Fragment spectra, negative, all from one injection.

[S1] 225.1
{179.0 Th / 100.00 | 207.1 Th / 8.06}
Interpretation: Best ion formula, uncertain: C7H13O8-. A better scan would help confirm this. Observed at 1339 s. Energy setting: 35.

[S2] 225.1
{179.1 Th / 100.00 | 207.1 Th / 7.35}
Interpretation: Best ion formula, uncertain: C7H13O8-. (p = 0.89). Observed at 1340 s. Energy setting: 35.

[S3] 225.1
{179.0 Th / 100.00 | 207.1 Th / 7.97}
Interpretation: Best ion formula, uncertain: C7H13O8-. A better scan would help confirm this. Observed at 1342 s. Energy setting: 35.

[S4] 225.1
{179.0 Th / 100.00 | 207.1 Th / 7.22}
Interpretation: Best ion formula, uncertain: C7H13O8-. A better scan would help confirm this. Observed at 1344 s. Energy setting: 35.

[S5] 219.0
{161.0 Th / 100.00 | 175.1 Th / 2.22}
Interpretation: The ion is C8H5Cl2O3-. Observed at 1345 s. Energy setting: 35.

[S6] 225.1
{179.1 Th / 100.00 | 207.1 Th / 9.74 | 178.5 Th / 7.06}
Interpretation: Best ion formula, uncertain: C7H13O8-. A better scan would help confirm this. Observed at 1345 s. Energy setting: 35.

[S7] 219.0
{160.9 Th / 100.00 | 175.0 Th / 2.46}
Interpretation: The ion is C8H5Cl2O3-. A better scan would help confirm this. Observed at 1350 s. Energy setting: 35.

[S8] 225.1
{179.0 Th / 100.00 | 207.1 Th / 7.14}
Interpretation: Best ion formula, uncertain: C7H13O8-. A better scan would help confirm this. Observed at 1351 s. Energy setting: 35.

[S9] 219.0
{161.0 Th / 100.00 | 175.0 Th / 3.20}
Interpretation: Best ion formula, uncertain: C8H5Cl2O3-. Observed at 1351 s. Energy setting: 35.

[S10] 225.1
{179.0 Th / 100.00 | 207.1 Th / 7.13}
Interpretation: Best ion formula, uncertain: C7H13O8-. Observed at 1352 s. Energy setting: 35.

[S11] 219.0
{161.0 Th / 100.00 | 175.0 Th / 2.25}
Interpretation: The ion is C8H5Cl2O3-. Observed at 1353 s. Energy setting: 35.

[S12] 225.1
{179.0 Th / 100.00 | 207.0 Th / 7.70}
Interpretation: Best ion formula, uncertain: C7H13O8-. A better scan would help confirm this. Observed at 1354 s. Energy setting: 35.

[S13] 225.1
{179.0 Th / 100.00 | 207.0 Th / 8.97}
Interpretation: Best ion formula, uncertain: C7H13O8-. A better scan would help confirm this. Observed at 1356 s. Energy setting: 35.

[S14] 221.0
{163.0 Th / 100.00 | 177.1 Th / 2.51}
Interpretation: The ion is C8H5Cl2O3-. The selected precursor is its M+2 isotope peak. Observed at 1357 s. Energy setting: 35.

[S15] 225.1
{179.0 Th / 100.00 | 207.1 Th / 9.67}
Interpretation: Best ion formula, uncertain: C7H13O8-. A better scan would help confirm this. Observed at 1358 s. Energy setting: 35.

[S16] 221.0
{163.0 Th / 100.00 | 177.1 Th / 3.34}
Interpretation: Best ion formula, uncertain: C8H5Cl2O3-. The selected precursor is its M+2 isotope peak. Observed at 1359 s. Energy setting: 35.

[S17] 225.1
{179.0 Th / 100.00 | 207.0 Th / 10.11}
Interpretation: Best ion formula, uncertain: C7H13O8-. Observed at 1359 s. Energy setting: 35.

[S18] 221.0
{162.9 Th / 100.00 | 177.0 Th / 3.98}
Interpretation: Best ion formula, uncertain: C8H5Cl2O3-. The selected precursor is its M+2 isotope peak. Observed at 1361 s. Energy setting: 35.

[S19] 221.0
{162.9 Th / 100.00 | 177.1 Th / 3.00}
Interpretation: The ion is C8H5Cl2O3-. The selected precursor is its M+2 isotope peak. Observed at 1362 s. Energy setting: 35.

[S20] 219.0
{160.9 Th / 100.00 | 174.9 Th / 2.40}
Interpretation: Best ion formula, uncertain: C8H5Cl2O3-. Observed at 1364 s. Energy setting: 35.

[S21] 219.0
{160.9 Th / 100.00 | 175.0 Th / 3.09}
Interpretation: Best ion formula, uncertain: C8H5Cl2O3-. A better scan would help confirm this. Observed at 1366 s. Energy setting: 35.

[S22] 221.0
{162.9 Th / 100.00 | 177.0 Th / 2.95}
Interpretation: Best ion formula, uncertain: C8H5Cl2O3-. The selected precursor is its M+2 isotope peak. Observed at 1366 s. Energy setting: 35.

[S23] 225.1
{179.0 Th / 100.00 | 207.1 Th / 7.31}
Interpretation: Best ion formula, uncertain: C7H13O8-. Observed at 1367 s. Energy setting: 35.

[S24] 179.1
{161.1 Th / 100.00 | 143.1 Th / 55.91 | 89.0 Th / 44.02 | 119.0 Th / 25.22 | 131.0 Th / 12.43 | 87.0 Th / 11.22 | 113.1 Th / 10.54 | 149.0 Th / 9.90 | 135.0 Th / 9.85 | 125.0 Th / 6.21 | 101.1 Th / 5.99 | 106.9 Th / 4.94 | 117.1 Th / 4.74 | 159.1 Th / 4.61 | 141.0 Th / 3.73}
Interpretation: Best ion formula, uncertain: C6H11O6-. This ion alone may not settle the call. Observed at 1367 s. Energy setting: 35.

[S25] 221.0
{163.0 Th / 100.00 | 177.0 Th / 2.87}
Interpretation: Best ion formula, uncertain: C8H5Cl2O3-. The selected precursor is its M+2 isotope peak. Observed at 1368 s. Energy setting: 35.

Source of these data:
Listed for the study as a whole: Jatropha curcas, blank sample
Acquired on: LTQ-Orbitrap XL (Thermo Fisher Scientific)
This injection: organism: Jatropha curcas; isolate: KDRI2022_SE15_JC0002; tissue: fruit
Title: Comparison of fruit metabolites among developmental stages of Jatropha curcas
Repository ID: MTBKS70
